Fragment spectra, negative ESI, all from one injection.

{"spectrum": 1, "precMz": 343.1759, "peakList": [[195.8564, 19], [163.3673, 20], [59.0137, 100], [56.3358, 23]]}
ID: Ion formula C17H27O7-; adduct and structure open. This scan alone may not settle the call. The spectrum may be mixed. Eluted at 11.9 min. CE 30.
Peak assignments: 59.0137 C2H3O2-

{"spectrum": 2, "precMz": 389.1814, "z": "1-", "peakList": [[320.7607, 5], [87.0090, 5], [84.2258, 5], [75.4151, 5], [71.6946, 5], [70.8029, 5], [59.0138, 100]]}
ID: Ion formula C18H29O9-; adduct and structure open. The spectrum may be mixed. Eluted at 11.9 min. CE 30.
Peak assignments: 59.0138 C2H3O2-; 87.0090 C3H3O3-

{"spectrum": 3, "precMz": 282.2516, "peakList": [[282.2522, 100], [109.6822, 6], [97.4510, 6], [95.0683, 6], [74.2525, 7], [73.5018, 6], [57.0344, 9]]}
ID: Ion formula C18H33O2-; adduct and structure open. What was isolated is the M+1 isotope of that ion. Eluted at 11.9 min. CE 30.

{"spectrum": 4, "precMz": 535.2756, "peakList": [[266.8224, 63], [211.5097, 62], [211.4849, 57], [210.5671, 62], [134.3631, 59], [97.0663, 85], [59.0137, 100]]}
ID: Ion formula C25H43O12-; adduct and structure open. This ion alone may not settle the call. Some main peaks are unassigned, so the spectrum may be mixed. Eluted at 11.8 min. CE 30.

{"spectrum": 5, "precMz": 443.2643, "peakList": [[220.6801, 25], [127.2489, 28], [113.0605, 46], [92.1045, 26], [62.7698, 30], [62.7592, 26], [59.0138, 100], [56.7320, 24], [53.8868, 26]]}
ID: Ion formula probably C23H39O8-. This scan alone may not settle the call. Some main peaks are unassigned, so the spectrum may be mixed. The spectrum may be mixed. Eluted at 11.9 min. CE 30.

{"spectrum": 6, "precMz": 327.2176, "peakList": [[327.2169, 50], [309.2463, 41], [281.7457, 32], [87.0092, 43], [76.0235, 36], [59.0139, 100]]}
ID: Ion formula probably C18H31O5-. The spectrum may be mixed. Eluted at 11.8 min. CE 30.
Peak assignments: 59.0139 C2H3O2-; 87.0092 C3H3O3-; 327.2169 C18H31O5- precursor

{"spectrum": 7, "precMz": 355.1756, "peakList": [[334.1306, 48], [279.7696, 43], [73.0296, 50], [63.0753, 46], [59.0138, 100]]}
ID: Ion formula probably C18H27O7-. The spectrum may be mixed. Eluted at 11.8 min. CE 30.
Peak assignments: 59.0138 C2H3O2-; 73.0296 C3H5O2-

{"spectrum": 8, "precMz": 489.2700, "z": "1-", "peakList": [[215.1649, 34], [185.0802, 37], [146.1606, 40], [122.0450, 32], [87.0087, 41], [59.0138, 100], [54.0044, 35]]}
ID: Ion formula C24H41O10-; adduct and structure open. This scan alone may not settle the call. The spectrum may be mixed. Eluted at 11.9 min. CE 30.
Peak assignments: 59.0138 C2H3O2-; 87.0087 C3H3O3-; 215.1649 C12H23O3-

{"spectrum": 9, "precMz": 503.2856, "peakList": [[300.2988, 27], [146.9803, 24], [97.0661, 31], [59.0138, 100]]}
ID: Ion formula probably C25H43O10-. This ion alone may not settle the call. Eluted at 11.9 min. CE 30.
Peak assignments: 59.0138 C2H3O2-; 97.0661 C6H9O-

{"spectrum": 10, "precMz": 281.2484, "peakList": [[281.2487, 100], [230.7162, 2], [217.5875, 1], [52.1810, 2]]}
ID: Ion formula C18H33O2-; adduct and structure open. This scan alone may not settle the call. Eluted at 11.9 min. CE 30.

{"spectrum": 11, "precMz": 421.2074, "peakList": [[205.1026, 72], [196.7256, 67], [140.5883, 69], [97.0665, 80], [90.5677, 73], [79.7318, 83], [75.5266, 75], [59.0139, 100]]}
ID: Ion formula probably C19H33O10-. Some main peaks are unassigned, so the spectrum may be mixed. The spectrum may be mixed. Eluted at 11.8 min. CE 30.

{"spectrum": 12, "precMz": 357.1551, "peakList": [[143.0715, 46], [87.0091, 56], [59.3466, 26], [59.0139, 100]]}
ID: Ion formula C17H25O8-; adduct and structure open. The spectrum may be mixed. Eluted at 11.8 min. CE 30.
Peak assignments: 59.0139 C2H3O2-; 87.0091 C3H3O3-; 143.0715 C7H11O3-

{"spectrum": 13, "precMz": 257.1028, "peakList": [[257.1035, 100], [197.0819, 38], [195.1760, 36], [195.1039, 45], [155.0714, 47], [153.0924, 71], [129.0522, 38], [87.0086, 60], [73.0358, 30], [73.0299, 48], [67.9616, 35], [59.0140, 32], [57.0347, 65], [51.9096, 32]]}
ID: Ion formula probably C12H17O6-. The spectrum may be mixed. Eluted at 11.9 min. CE 30.
Peak assignments: 57.0347 C3H5O-; 59.0140 C2H3O2-; 73.0299 C3H5O2-; 87.0086 C3H3O3-; 153.0924 C9H13O2-; 155.0714 C8H11O3-; 197.0819 C10H13O4- loss of C2H4O2; 257.1035 C12H17O6- precursor

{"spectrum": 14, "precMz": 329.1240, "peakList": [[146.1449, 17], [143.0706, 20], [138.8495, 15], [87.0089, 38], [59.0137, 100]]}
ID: Ion formula C15H21O8-; adduct and structure open. This scan alone may not settle the call. The spectrum may be mixed. Eluted at 11.8 min. CE 30.
Peak assignments: 59.0137 C2H3O2-; 87.0089 C3H3O3-; 143.0706 C7H11O3-

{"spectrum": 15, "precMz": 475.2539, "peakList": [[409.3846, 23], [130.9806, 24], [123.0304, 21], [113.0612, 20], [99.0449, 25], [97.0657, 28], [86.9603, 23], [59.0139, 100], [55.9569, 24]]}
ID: Ion formula C23H39O10-; adduct and structure open. This scan alone may not settle the call. The spectrum may be mixed. Eluted at 11.8 min. CE 30.
Peak assignments: 59.0139 C2H3O2-; 97.0657 C6H9O-; 99.0449 C5H7O2-; 113.0612 C6H9O2-; 123.0304 C3H7O5-

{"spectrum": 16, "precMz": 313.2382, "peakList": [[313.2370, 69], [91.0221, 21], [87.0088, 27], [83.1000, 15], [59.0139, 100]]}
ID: Ion formula probably C18H33O4-. The spectrum may be mixed. Eluted at 11.8 min. CE 30.
Peak assignments: 59.0139 C2H3O2-; 87.0088 C3H3O3-; 313.2370 C18H33O4- precursor

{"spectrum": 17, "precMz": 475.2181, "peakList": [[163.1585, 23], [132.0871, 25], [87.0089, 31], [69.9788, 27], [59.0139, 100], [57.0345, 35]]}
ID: Formula: undetermined. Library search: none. The spectrum may be mixed. Eluted at 11.9 min. CE 30.

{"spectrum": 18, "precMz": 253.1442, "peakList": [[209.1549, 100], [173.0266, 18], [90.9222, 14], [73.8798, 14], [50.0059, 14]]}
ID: Likely formula C14H22O4 ([M-H]-, ion C14H21O4-). The spectrum may be mixed. Eluted at 11.8 min. CE 30.
Peak assignments: 209.1549 C13H21O2- loss of CO2
Candidates for C14H22O4 [M-H]-, with the chance of each: 0.26 C=C1C(=O)OC(CCCCCCCC)C1C(=O)O; 0.74 other

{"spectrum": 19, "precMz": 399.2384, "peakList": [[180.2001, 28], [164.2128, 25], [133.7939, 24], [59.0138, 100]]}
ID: Ion formula C21H35O7-; adduct and structure open. The spectrum may be mixed. Eluted at 11.9 min. CE 30.
Peak assignments: 59.0138 C2H3O2-

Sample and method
Organism or sample type: Caenorhabditis elegans
Mass spectrometer: Thermo Orbitrap ID-X Tribrid
Medium: NGM plates with OP50, 51 mM NaCl
Genotype: osm-8(dr170) mutant
Method: negative mode lipidomics, C18
Time: day 1 adult
Material: whole worms (day 1 adults)
This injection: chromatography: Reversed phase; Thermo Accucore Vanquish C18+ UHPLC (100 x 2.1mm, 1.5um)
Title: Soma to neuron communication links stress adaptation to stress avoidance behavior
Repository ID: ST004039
